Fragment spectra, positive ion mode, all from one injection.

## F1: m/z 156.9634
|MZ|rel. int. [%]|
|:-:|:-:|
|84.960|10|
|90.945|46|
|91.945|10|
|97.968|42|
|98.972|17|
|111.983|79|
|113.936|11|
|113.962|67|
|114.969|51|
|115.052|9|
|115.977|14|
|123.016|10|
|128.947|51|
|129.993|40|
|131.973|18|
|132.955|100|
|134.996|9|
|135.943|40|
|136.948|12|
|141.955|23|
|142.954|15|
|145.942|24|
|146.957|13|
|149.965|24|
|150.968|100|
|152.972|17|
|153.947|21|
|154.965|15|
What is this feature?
Reads as inorganic or metal-containing ion. This scan alone may not settle the call. Retention time: 15.0 min.

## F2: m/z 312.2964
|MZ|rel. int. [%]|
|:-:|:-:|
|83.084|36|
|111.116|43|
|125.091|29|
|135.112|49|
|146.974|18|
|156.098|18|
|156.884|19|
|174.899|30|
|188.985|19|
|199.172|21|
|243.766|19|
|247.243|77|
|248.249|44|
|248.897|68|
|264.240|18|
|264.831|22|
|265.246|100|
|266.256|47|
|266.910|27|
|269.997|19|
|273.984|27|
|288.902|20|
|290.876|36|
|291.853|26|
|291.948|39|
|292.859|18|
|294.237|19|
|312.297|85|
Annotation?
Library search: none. Formula: undetermined. Low-mass fragments fit 111.116 C8H15+, 83.084 C6H11+. Retention time: 15.0 min.

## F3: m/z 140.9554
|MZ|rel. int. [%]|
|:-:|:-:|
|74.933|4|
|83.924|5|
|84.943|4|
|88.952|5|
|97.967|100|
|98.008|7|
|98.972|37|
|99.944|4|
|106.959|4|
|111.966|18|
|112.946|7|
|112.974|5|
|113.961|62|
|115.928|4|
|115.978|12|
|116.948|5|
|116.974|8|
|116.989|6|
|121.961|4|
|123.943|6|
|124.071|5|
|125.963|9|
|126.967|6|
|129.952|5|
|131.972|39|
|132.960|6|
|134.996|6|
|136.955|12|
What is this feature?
Reads as inorganic or metal-containing ion. Retention time: 15.0 min.

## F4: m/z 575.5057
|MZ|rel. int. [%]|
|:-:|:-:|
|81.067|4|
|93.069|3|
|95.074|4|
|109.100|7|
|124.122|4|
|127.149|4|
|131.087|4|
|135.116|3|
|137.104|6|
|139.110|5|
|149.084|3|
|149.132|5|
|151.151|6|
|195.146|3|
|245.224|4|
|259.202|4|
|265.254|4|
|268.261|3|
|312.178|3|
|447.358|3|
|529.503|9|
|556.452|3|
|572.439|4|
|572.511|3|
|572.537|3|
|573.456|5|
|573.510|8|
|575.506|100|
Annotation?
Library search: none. Formula: undetermined. Low-mass fragments fit 149.132 C11H17+, 135.116 C10H15+, 109.100 C8H13+, 93.069 C7H9+. Retention time: 13.1 min.

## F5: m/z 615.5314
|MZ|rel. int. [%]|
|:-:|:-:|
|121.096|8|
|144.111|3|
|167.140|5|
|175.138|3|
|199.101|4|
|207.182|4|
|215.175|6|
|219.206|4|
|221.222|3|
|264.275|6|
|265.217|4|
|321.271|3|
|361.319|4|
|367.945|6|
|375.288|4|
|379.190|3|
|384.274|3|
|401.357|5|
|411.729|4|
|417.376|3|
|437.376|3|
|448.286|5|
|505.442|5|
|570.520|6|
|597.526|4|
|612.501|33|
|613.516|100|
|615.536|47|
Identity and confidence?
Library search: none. Formula candidates: C35H71N2O6+ (58% of fragment height). Low-mass fragments fit 121.096 C4H13N2O2+. Retention time: 14.3 min.

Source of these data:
Organism or sample type: Mus musculus
MS platform: maXis
Preparation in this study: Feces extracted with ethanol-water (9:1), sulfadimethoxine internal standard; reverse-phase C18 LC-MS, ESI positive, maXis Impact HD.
Material: feces
Genotype: Iga knockout
Treatment: high-fat diet
Health: NASH, HCC, no IgA
Extract: ethanol-water (9:1)
Antibiotics: none
Strain: C57Bl/6
Time: 11 months
Method: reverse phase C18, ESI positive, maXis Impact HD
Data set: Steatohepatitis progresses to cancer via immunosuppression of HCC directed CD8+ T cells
